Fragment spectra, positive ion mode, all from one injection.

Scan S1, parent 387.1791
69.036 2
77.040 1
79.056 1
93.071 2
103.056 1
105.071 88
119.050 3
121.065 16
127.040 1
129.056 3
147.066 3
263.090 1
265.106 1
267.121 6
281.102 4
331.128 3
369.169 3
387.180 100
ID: Ion formula probably C22H27O6+. This scan alone may not settle the call. Observed at 0.6 min.

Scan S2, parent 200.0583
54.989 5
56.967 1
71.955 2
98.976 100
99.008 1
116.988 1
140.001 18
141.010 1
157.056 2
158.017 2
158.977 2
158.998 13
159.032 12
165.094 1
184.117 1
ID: Probably not a sample metabolite as such: calcium adduct ion, CaC7H14NO3+. (p = 0.58). Observed at 0.9 min.

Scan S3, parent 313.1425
59.064 1
65.041 2
91.056 88
121.029 2
149.023 100 C8H5O3+ (C11H16O lost)
205.085 29 C12H13O3+ (C7H8O lost)
239.069 5 C15H11O3+ (C4H10O lost)
271.936 1
296.228 2
296.257 3
313.144 44 C19H21O4+ precursor
ID: [M+H]+ of C19H20O4; probably Benzyl butyl phthalate, CCCCOC(=O)c1ccccc1C(=O)OCc1ccccc1 or a near isomer. Likely class: Benzene and substituted derivatives. (p = 0.81). Observed at 1.0 min.
Candidates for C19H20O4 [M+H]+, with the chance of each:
- Benzyl butyl phthalate, CCCCOC(=O)c1ccccc1C(=O)OCc1ccccc1, p=0.45
- none of these, p=0.55

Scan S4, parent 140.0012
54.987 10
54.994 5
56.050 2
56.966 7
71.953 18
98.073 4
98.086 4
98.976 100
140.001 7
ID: Reads as inorganic or metal-containing ion. (p = 0.80). Observed at 1.0 min.

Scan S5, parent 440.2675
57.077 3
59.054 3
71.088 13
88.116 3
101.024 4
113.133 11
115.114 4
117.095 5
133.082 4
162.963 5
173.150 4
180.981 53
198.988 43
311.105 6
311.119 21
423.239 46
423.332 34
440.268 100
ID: Ion formula probably C20H42NO7S+. This scan alone may not settle the call. Observed at 1.1 min.

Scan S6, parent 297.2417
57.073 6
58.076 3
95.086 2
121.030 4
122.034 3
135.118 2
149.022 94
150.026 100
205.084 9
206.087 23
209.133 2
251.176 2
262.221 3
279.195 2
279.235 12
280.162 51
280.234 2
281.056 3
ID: Ion formula probably C18H33O3+. This ion alone may not settle the call. Some main peaks are unassigned, so the spectrum may be mixed. Observed at 1.1 min.

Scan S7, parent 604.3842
87.044 2
121.064 2
161.095 1
163.074 3
177.126 24 C12H17O+ from *Cc1cc(C)c(O)c(C(C)(C)C)c1
207.100 35 C12H15O3+
219.136 3 C14H19O2+ from *C(=O)CCc1cc(C)c(O)c(C(C)(C)C)c1
263.163 57 C16H23O3+ from *CCOC(=O)CCc1cc(C)c(O)c(C(C)(C)C)c1
313.161 1
388.291 1
475.230 24 C26H35O8+ (C8H19N lost)
531.294 15 C30H43O8+ (C4H11N lost)
587.354 4 C34H51O8+ (NH3 lost)
604.380 100 C34H54NO8+ precursor
ID: [M+NH4]+ of C34H50O8, probably Cc1cc(CCC(=O)OCCOCCOCCOC(=O)CCc2cc(C)c(O)c(C(C)(C)C)c2)cc(C(C)(C)C)c1O. Likely class: Benzene and substituted derivatives. (p = 0.81). Observed at 1.2 min.
Candidates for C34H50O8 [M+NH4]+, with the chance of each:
- Cc1cc(CCC(=O)OCCOCCOCCOC(=O)CCc2cc(C)c(O)c(C(C)(C)C)c2)cc(C(C)(C)C)c1O, p=0.81
- Cc1cc(O)c(C(C)(C)C)cc1CCC(=O)OCCOCCOCCOC(=O)CCc1cc(C(C)(C)C)c(O)cc1C, p=0.05
- none of these, p=0.14

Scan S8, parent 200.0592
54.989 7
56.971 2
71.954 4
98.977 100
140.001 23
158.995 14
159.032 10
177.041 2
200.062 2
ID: Probably not a sample metabolite as such: calcium adduct ion, CaC7H14NO3+. (p = 0.58). Observed at 1.3 min.

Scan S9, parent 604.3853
163.073 2
177.125 11
207.101 13 C12H15O3+
219.137 1 C14H19O2+ from *C(=O)CCc1cc(C)c(O)c(C(C)(C)C)c1
263.164 24 C16H23O3+ from *CCOC(=O)CCc1cc(C)c(O)c(C(C)(C)C)c1
313.259 1
327.287 1 C20H39O3+
441.318 1 C25H45O6+ (C9H9NO2 lost)
441.333 1 C29H45O3+ (C5H9NO5 lost)
475.232 13 C26H35O8+ (C8H19N lost)
531.295 7 C30H43O8+ (C4H11N lost)
544.215 2
544.242 2
546.363 1
568.229 3
587.323 3
587.383 2
604.382 100 C34H54NO8+ precursor
ID: [M+NH4]+ of C34H50O8, probably Cc1cc(CCC(=O)OCCOCCOCCOC(=O)CCc2cc(C)c(O)c(C(C)(C)C)c2)cc(C(C)(C)C)c1O. Likely class: Benzene and substituted derivatives. (p = 0.78). Observed at 1.4 min.
Candidates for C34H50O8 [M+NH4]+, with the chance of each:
- Cc1cc(CCC(=O)OCCOCCOCCOC(=O)CCc2cc(C)c(O)c(C(C)(C)C)c2)cc(C(C)(C)C)c1O, p=0.78
- Cc1cc(O)c(C(C)(C)C)cc1CCC(=O)OCCOCCOCCOC(=O)CCc1cc(C(C)(C)C)c(O)cc1C, p=0.05
- none of these, p=0.17

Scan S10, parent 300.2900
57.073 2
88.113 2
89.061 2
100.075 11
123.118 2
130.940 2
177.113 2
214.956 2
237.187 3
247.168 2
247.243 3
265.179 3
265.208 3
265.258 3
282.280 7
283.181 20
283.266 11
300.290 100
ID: Ion formula probably C18H38NO2+. Observed at 1.4 min.

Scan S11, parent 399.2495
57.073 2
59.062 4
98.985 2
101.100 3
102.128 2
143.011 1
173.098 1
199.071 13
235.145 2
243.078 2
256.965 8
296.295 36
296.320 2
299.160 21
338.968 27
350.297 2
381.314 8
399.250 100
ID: Composition C18H40O7P+; not identified further. This scan alone may not settle the call. Observed at 1.4 min.

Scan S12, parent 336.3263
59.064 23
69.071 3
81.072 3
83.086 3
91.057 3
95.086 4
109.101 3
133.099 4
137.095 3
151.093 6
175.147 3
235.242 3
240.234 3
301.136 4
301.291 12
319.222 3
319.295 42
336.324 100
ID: Composition C22H42NO+; not identified further. This scan alone may not settle the call. Observed at 1.7 min.

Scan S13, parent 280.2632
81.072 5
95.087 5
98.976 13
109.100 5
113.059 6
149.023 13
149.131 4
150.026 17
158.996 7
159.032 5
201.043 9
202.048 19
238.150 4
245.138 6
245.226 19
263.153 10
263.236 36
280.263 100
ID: Composition C18H34NO+; not identified further. Observed at 2.1 min.

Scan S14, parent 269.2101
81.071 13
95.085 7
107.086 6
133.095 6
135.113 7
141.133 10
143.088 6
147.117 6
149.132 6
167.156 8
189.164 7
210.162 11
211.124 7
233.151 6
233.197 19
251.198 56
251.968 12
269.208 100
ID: Small ions: 149.132 C11H17+, 107.086 C8H11+, 95.085 C7H11+. Observed at 2.2 min.

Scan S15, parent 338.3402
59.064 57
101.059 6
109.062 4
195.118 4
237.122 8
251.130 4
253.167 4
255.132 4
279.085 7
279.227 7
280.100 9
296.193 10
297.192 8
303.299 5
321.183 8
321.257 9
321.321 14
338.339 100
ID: Not annotated. Observed at 2.2 min.

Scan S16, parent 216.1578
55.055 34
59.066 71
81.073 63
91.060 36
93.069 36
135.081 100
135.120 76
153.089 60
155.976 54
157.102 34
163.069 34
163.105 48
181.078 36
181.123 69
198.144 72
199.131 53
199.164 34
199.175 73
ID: Neutral losses: NH3 to 199.131. Small ions: 55.055 C4H7+. Observed at 2.3 min.

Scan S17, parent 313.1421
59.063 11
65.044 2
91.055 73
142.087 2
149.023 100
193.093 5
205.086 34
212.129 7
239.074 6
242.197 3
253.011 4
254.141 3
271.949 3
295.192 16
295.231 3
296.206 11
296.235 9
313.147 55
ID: Tentative formulas, best first: C16H22FO5+ (42% of fragment height). If right, neutral C16H21FO5, [M+H]+. If C16H22FO5+: fragments: 149.023 C8H5O3+, 91.055 C4H8FO+. Observed at 2.3 min.

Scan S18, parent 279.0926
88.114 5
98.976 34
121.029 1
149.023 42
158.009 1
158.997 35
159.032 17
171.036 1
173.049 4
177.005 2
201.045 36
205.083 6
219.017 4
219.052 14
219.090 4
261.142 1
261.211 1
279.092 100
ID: Composition C18H16OP+; not identified further. Some main peaks are unassigned, so the spectrum may be mixed. Observed at 2.4 min.

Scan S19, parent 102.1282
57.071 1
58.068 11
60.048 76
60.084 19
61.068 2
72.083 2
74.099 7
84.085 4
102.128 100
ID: Ion formula probably C6H16N+. Observed at 2.5 min.

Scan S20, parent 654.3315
337.023 1
393.085 3
469.117 1
525.177 9 C25H35O8P2+ (C8H19N lost)
581.239 34 C29H43O8P2+ (C4H11N lost)
637.301 100 C33H51O8P2+ (NH3 lost)
654.328 22 C33H54NO8P2+ precursor
ID: [M+NH4]+ of C33H50O8P2; best candidate, uncertain: CC(C)(C)c1ccc(OP2(=O)OCC3(CO2)COP(=O)(Oc2ccc(C(C)(C)C)cc2C(C)(C)C)OC3)c(C(C)(C)C)c1. (p = 0.63). Observed at 2.5 min.
Candidates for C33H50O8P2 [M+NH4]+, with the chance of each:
- CC(C)(C)c1ccc(OP2(=O)OCC3(CO2)COP(=O)(Oc2ccc(C(C)(C)C)cc2C(C)(C)C)OC3)c(C(C)(C)C)c1, p=0.63
- none of these, p=0.37

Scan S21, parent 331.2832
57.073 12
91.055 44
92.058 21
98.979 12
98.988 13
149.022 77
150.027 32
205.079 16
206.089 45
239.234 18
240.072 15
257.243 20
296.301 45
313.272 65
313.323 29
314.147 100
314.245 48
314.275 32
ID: Composition C19H39O4+; not identified further. Observed at 2.5 min.

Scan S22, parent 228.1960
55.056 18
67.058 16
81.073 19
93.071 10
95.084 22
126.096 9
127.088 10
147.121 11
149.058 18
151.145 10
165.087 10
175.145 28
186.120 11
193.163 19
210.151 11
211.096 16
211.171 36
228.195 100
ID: C13H26NO2+; most likely C13H25NO2 as [M+H]+. No structure assigned. Observed at 2.6 min.

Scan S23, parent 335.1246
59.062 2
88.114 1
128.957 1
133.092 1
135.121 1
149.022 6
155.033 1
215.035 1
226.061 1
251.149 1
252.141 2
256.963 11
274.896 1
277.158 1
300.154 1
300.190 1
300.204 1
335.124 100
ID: Composition C19H20NaO4+; not identified further. This ion alone may not settle the call. Observed at 2.7 min.

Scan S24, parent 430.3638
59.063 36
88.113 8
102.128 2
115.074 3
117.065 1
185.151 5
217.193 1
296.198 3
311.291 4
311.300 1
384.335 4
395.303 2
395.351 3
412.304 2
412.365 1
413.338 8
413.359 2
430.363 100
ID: Neutral losses: NH3 to 413.338. Small ions: 88.113 C5H14N+. Observed at 2.8 min.

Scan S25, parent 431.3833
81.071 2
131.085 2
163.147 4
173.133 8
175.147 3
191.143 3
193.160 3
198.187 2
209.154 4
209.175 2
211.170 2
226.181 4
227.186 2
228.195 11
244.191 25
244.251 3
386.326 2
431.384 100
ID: Small ions: 173.133 C13H17+, 163.147 C12H19+, 131.085 C10H11+. Tentative formulas, best first: C24H51N2O4+ (76% of fragment height). Observed at 3.0 min.

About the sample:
Organism or sample type: Homo sapiens
Strain: GSC 8-11
Genotype: ACADM knockdown (shACADM4)
Material: cultured cells
Title: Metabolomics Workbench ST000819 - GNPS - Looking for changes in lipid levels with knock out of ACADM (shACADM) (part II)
